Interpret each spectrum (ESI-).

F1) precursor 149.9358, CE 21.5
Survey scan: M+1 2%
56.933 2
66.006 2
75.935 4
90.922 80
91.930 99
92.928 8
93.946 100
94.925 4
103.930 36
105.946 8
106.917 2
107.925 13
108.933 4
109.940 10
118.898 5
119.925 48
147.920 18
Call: Likely inorganic or metal-containing ion. Confidence 0.80. Retention time: 244 s.

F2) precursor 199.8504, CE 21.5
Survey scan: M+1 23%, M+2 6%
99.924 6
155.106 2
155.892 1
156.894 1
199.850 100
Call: Likely inorganic or metal-containing ion. Confidence 0.80. Retention time: 244 s.

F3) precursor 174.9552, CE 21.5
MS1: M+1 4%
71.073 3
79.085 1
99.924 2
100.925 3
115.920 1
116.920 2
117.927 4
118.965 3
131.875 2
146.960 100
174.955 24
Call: Likely inorganic or metal-containing ion. Confidence 0.80. Retention time: 244 s.

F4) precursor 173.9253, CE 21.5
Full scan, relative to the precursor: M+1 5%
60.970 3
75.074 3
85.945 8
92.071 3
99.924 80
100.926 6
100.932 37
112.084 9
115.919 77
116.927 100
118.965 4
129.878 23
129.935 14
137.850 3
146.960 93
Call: Likely inorganic or metal-containing ion. Confidence 0.80. Retention time: 244 s.

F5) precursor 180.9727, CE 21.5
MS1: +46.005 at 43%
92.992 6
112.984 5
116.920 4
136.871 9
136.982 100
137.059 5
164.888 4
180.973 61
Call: Likely inorganic or metal-containing ion. Confidence 0.80. Retention time: 245 s.

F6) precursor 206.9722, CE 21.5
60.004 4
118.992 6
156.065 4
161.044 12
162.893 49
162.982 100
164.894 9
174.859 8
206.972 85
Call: Likely inorganic or metal-containing ion. Confidence 0.80. Retention time: 245 s.

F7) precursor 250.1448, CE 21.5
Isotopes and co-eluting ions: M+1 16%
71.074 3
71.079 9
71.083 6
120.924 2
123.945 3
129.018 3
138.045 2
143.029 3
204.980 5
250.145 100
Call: Likely inorganic or metal-containing ion. This scan alone may not settle the call. Confidence 0.78. Retention time: 245 s.

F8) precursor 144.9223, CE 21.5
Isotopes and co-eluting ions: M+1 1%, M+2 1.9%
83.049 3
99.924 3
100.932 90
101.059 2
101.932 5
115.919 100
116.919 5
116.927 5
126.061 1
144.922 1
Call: Likely inorganic or metal-containing ion. Confidence 0.80. Retention time: 246 s.

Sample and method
Sample origin: Solanum lycopersicum
Mass spectrometer: Thermo Q Exactive Plus Orbitrap
Sample metadata: extract: isopropanol/chloroform/methanol lipid extraction; treatment: control (no waterlogging); method: C30 reversed phase, negative mode; strain: Moneymaker; material: roots; chromatography: Reversed phase; Thermo Accucore C30 (150 x 2.1mm,2.6um)
Study: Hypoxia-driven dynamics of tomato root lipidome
